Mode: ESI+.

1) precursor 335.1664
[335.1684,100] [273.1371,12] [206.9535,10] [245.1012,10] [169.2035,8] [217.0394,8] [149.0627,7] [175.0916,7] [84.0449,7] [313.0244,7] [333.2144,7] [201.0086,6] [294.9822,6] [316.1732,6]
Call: Tentative composition C13H28NaO8+. Another ion of the same compound would help confirm this. Observed at 1.3 min.
